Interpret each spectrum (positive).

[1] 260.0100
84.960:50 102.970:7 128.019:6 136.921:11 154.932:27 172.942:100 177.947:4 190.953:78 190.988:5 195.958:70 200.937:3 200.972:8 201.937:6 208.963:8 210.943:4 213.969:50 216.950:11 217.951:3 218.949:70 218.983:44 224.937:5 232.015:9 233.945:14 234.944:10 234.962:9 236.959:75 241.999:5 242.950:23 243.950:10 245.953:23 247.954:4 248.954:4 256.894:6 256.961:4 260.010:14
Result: Likely inorganic or metal-containing ion. Retention 0.6 min.

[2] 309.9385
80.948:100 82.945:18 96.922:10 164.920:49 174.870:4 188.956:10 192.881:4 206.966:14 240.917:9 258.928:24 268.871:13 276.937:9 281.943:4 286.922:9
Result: Likely inorganic or metal-containing ion. Retention 0.6 min.

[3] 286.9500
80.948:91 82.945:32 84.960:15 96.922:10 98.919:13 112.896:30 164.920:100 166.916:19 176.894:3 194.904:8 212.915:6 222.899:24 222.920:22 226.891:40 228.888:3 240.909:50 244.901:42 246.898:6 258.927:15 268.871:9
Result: Likely inorganic or metal-containing ion. Retention 0.6 min.

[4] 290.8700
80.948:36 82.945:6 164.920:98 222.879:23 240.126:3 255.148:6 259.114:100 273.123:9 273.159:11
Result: Likely inorganic or metal-containing ion. Retention 0.6 min.

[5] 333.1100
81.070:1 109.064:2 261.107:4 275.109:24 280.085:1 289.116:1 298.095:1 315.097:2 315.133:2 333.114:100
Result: By mass alone: 109.064 C7H9O+, 81.070 C6H9+. Retention 1.3 min.

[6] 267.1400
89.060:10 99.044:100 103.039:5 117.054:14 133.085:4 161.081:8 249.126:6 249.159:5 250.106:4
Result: By mass alone: 99.044 C5H7O2+, 89.060 C4H9O2+. Retention 2.9 min.

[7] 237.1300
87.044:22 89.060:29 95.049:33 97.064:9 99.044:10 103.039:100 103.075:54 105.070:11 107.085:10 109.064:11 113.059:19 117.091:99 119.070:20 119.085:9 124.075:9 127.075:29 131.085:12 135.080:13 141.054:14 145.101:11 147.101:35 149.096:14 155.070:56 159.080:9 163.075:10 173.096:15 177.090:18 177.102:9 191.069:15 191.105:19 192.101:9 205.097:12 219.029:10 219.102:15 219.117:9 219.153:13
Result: By mass alone: 149.096 C10H13O+, 135.080 C9H11O+, 131.085 C10H11+, 124.075 C7H10NO+, 119.085 C9H11+, 109.064 C7H9O+, 107.085 C8H11+, 105.070 C8H9+, 97.064 C6H9O+, 95.049 C6H7O+. Retention 3.5 min.

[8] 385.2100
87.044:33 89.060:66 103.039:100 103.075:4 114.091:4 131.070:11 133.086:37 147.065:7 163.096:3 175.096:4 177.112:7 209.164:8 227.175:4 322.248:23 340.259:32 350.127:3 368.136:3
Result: By mass alone: 147.065 C6H11O4+, 131.070 C6H11O3+, 103.039 C4H7O3+, 89.060 C4H9O2+, 87.044 C4H7O2+. Often a marker: 89.060 (polyethylene glycol unit); isomers are possible. Retention 3.6 min.

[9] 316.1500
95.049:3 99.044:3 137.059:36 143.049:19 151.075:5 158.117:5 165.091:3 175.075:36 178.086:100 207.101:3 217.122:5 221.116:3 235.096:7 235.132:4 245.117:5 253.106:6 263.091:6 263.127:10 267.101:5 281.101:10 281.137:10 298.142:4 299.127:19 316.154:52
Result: Ranked ion formulas (unconfirmed): C13H22N3O6+ (score 0.94, explains 59%). The first would be C13H21N3O6 as [M+H]+. Under C13H22N3O6+: fragment formulas: 178.086 C10H12NO2+, 175.075 C11H11O2+, 158.117 C8H16NO2+, 151.075 C9H11O2+, 143.049 C10H7O+, 137.059 C8H9O2+. Retention 3.9 min.

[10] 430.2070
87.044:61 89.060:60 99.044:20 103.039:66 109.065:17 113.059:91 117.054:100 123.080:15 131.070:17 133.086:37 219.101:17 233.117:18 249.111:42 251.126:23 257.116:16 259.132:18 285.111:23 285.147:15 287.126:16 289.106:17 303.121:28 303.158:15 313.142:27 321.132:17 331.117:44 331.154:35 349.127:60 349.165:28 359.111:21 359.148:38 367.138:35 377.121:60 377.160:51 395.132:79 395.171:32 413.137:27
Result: Best ion formula, uncertain: C20H32NO9+. Another ion of the same compound would help confirm this. Retention 4.3 min.
Peak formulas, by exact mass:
  87.044 C4H7O2+
  89.060 C4H9O2+
  99.044 C5H7O2+
  103.039 C4H7O3+
  109.065 C7H9O+
  113.059 C6H9O2+
  117.054 C5H9O3+
  123.080 C8H11O+
  131.070 C6H11O3+
  219.101 C13H15O3+
  233.117 C14H17O3+ (loss of C6H15NO6)
  249.111 C14H17O4+ (loss of C6H15NO5)
  285.111 C17H17O4+ (loss of C3H15NO5)
  285.147 C18H21O3+ (loss of C2H11NO6)
  287.126 C17H19O4+ (loss of C3H13NO5)
  303.121 C17H19O5+ (loss of C3H13NO4)
  303.158 C18H23O4+ (loss of C2H9NO5)
  313.142 C19H21O4+ (loss of CH11NO5)
  321.132 C17H21O6+ (loss of C3H11NO3)
  331.117 C18H19O6+ (loss of C2H13NO3)
  331.154 C19H23O5+ (loss of CH9NO4)
  349.127 C18H21O7+ (loss of C2H11NO2)
  349.165 C19H25O6+ (loss of CH7NO3)
  359.148 C20H23O6+ (loss of H9NO3)
  367.138 C18H23O8+ (loss of C2H9NO)
  377.160 C20H25O7+ (loss of 2 H2O + NH3)

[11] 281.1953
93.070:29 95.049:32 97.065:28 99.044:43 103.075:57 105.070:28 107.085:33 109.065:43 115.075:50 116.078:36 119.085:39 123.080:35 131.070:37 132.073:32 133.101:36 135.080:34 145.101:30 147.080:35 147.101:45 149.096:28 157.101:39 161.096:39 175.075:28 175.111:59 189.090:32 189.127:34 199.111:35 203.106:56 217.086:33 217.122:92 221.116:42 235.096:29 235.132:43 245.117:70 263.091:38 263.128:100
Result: Best ion formula, uncertain: C13H29O6+. Retention 4.5 min.

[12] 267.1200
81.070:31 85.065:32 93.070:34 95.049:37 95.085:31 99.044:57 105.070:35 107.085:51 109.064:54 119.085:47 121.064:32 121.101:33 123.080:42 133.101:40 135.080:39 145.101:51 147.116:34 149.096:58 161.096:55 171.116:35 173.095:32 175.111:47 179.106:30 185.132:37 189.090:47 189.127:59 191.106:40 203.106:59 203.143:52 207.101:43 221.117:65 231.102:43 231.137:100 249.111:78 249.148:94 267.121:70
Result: Best ion formula, uncertain: C12H20NaO5+. This spectrum alone may not be enough to confirm it. Retention 4.9 min.
Peak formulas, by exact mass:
  81.070 C6H9+ (loss of C6H11NaO5)
  85.065 C5H9O+ (loss of C7H11NaO4)
  93.070 C7H9+ (loss of C5H11NaO5)
  95.049 C6H7O+ (loss of C6H13NaO4)
  95.085 C7H11+ (loss of C5H9NaO5)
  99.044 C5H7O2+ (loss of C7H13NaO3)
  105.070 C8H9+ (loss of C4H11NaO5)
  107.085 C8H11+ (loss of C4H9NaO5)
  109.064 C7H9O+ (loss of C5H11NaO4)
  119.085 C9H11+ (loss of C3H9NaO5)
  121.064 C8H9O+ (loss of C4H11NaO4)
  123.080 C8H11O+ (loss of C4H9NaO4)
  135.080 C9H11O+ (loss of C3H9NaO4)
  147.116 C11H15+ (loss of CH5NaO5)
  149.096 C10H13O+ (loss of C2H7NaO4)
  161.096 C11H13O+ (loss of CH7NaO4)
  173.095 C12H13O+ (loss of H7NaO4)
  175.111 C12H15O+ (loss of H5NaO4)
  179.106 C11H15O2+ (loss of CH5NaO3)
  189.090 C12H13O2+ (loss of H7NaO3)
  191.106 C12H15O2+ (loss of H5NaO3)
  207.101 C12H15O3+ (loss of H5NaO2)
  267.121 precursor

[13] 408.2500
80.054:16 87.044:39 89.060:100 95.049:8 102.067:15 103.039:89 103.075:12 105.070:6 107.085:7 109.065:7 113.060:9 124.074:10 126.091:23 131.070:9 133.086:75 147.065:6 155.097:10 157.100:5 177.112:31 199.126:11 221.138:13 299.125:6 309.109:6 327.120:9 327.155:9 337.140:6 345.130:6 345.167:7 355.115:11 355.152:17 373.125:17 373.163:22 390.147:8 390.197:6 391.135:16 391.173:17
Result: By mass alone: 147.065 C6H11O4+, 131.070 C6H11O3+, 126.091 C7H12NO+, 113.060 C6H9O2+, 109.065 C7H9O+, 107.085 C8H11+, 105.070 C8H9+, 103.075 C5H11O2+, 103.039 C4H7O3+, 95.049 C6H7O+, 89.060 C4H9O2+, 87.044 C4H7O2+. Often a marker: 89.060 (polyethylene glycol unit); isomers are possible. Ranked ion formulas (unconfirmed): C19H39NO6P+ (score 0.21, explains 58%). Retention 5.2 min.

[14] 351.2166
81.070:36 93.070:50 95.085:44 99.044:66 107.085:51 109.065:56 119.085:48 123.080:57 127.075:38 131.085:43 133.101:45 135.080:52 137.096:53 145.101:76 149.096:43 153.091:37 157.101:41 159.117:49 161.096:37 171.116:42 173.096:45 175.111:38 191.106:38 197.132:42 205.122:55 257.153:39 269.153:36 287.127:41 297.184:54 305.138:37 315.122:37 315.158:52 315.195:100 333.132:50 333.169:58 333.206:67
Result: Ion C20H31O5+, likely [M+H]+ of C20H30O5; structure open. Retention 5.3 min.
Peak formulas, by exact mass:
  81.070 C6H9+
  93.070 C7H9+
  95.085 C7H11+
  99.044 C5H7O2+
  107.085 C8H11+
  109.065 C7H9O+
  119.085 C9H11+
  123.080 C8H11O+
  127.075 C7H11O2+
  131.085 C10H11+
  135.080 C9H11O+
  137.096 C9H13O+
  149.096 C10H13O+
  153.091 C9H13O2+ (loss of C11H18O3)
  157.101 C12H13+ (loss of C8H18O5)
  161.096 C11H13O+ (loss of C9H18O4)
  171.116 C13H15+ (loss of C7H16O5)
  173.096 C12H13O+ (loss of C8H18O4)
  175.111 C12H15O+ (loss of C8H16O4)
  191.106 C12H15O2+ (loss of C8H16O3)
  205.122 C13H17O2+ (loss of C7H14O3)
  257.153 C17H21O2+ (loss of C3H10O3)
  269.153 C18H21O2+ (loss of C2H10O3)
  297.184 C20H25O2+ (loss of 3 H2O)
  315.195 C20H27O3+ (loss of 2 H2O)
  333.206 C20H29O4+ (loss of H2O)

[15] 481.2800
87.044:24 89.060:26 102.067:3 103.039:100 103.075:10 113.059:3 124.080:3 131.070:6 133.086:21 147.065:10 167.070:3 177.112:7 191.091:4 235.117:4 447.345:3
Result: By mass alone: 147.065 C6H11O4+, 131.070 C6H11O3+, 103.075 C5H11O2+, 103.039 C4H7O3+, 89.060 C4H9O2+, 87.044 C4H7O2+. Often a marker: 89.060 (polyethylene glycol unit); isomers are possible. Ranked ion formulas (unconfirmed): C26H41O8+ (score 0.33, explains 91%). Retention 5.5 min.

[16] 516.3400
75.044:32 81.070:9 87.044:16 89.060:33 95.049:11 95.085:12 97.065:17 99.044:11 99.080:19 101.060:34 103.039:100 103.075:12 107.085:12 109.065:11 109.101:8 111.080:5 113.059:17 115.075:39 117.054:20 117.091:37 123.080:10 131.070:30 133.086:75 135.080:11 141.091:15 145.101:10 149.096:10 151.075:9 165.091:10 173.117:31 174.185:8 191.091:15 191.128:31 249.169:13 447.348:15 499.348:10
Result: By mass alone: 174.185 C10H24NO+, 173.117 C9H17O3+, 165.091 C10H13O2+, 151.075 C9H11O2+, 149.096 C10H13O+, 135.080 C9H11O+, 131.070 C6H11O3+, 123.080 C8H11O+, 117.091 C6H13O2+, 117.054 C5H9O3+, 115.075 C6H11O2+, 113.059 C6H9O2+, 111.080 C7H11O+, 109.101 C8H13+, 109.065 C7H9O+, 107.085 C8H11+, 103.075 C5H11O2+, 103.039 C4H7O3+, 101.060 C5H9O2+, 99.080 C6H11O+, 99.044 C5H7O2+, 97.065 C6H9O+, 95.085 C7H11+, 95.049 C6H7O+, 89.060 C4H9O2+, 87.044 C4H7O2+, 81.070 C6H9+, 75.044 C3H7O2+. Often a marker: 89.060 (polyethylene glycol unit); isomers are possible. Retention 6.3 min.
